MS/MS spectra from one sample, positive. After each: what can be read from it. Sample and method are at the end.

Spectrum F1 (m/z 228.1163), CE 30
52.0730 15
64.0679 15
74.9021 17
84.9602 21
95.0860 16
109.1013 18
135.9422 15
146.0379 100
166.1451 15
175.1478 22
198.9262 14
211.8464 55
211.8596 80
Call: By mass alone: 109.1013 C8H13+, 95.0860 C7H11+. Formula: undetermined. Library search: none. The spectrum may be mixed. RT = 26.4 min

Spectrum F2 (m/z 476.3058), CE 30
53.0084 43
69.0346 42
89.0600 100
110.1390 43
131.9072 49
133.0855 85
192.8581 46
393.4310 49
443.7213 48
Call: Likely decaethylene glycol, OCCOCCOCCOCCOCCOCCOCCOCCOCCOCCO (C20H42O11, [M+NH4]+). Much of the strong signal is not assigned to this ion. RT = 26.4 min

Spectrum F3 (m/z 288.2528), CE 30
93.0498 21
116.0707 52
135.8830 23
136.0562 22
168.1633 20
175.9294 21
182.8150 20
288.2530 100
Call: Ion formula C16H34NO3+; adduct and structure open. RT = 26.4 min

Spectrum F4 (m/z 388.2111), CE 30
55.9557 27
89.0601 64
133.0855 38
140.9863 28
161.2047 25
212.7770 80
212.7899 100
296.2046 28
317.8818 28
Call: Ion formula probably C22H30NO5+. Much of the strong signal is not assigned to this ion. The spectrum may be mixed. RT = 26.4 min

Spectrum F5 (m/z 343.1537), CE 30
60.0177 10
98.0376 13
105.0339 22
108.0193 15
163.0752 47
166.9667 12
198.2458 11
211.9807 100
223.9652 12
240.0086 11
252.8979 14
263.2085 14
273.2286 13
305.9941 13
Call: Ion formula probably C20H23O5+. Much of the strong signal is not assigned to this ion. RT = 26.4 min

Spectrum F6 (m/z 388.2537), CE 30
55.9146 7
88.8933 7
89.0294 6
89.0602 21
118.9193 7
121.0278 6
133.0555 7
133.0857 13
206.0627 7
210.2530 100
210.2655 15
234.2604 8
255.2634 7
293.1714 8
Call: Ion formula probably C16H38NO9+. Much of the strong signal is not assigned to this ion. The spectrum may be mixed. RT = 26.4 min

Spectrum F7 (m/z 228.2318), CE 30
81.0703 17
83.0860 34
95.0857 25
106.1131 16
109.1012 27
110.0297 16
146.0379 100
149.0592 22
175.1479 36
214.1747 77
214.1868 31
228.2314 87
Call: Ion formula probably C14H30NO+. The call may need more than this one scan. Much of the strong signal is not assigned to this ion. The spectrum may be mixed. RT = 26.5 min

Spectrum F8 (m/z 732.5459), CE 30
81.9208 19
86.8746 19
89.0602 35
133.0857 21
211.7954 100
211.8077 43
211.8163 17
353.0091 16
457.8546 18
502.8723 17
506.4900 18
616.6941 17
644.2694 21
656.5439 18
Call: Ion formula probably C36H78NO13+. Much of the strong signal is not assigned to this ion. RT = 26.5 min

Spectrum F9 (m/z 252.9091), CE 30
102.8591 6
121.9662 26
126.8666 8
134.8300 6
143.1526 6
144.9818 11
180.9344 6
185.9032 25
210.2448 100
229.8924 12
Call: Likely inorganic or metal-containing ion. (p = 0.65). RT = 26.5 min

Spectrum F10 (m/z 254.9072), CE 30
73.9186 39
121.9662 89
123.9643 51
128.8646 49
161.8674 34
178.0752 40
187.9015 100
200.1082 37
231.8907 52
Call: Likely inorganic or metal-containing ion. (p = 0.80). RT = 26.5 min

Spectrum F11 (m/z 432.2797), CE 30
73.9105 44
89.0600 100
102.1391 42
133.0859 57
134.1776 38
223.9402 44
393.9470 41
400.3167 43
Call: Ion formula probably C18H42NO10+. Much of the strong signal is not assigned to this ion. RT = 26.5 min

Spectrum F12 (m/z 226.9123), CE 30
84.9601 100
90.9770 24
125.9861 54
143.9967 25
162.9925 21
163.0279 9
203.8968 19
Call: Likely inorganic or metal-containing ion. (p = 0.80) The spectrum may be mixed. RT = 26.5 min

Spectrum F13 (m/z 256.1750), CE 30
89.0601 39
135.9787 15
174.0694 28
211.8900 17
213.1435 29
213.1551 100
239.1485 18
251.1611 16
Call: Ion formula C10H26NO6+; adduct and structure open. Another ion of the same compound would help confirm this. The spectrum may be mixed. RT = 26.5 min

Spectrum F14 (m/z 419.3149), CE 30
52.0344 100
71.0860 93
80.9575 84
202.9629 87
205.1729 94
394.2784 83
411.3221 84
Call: Ion formula probably C26H43O4+. Much of the strong signal is not assigned to this ion. RT = 26.5 min

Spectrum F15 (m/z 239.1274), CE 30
55.0374 15
59.0499 28 C3H7O+
89.0599 100 C4H9O2+
105.0337 41 C7H5O+
133.0858 35 C6H13O3+
163.0753 39 C10H11O2+ (C3H8O2 lost)
Call: C13H19O4+; most likely C13H18O4 as [M+H]+. No structure assigned. (p = 0.89) The spectrum may be mixed. RT = 26.5 min.
Candidates for C13H18O4 [M+H]+, with the chance of each: 2-[2-(2-methoxyethoxy)ethoxy]-1-phenylethanone, COCCOCCOCC(=O)c1ccccc1, p=14% | 1-(2-hydroxypropoxy)propan-2-yl benzoate, CC(O)COCC(C)OC(=O)c1ccccc1, p=9% | none of these, p=77%

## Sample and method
Acquired on: Thermo Q Exactive HF-X Orbitrap
Run type: pooled QC
Method: reversed phase C30, polarity switching
This injection: sec fraction: QC Pool; chromatography: Reversed phase; Thermo Accucore C30 (150 x 2.1 mm, 2.6 µm); sample source: Plasma VLDL Fraction
Project: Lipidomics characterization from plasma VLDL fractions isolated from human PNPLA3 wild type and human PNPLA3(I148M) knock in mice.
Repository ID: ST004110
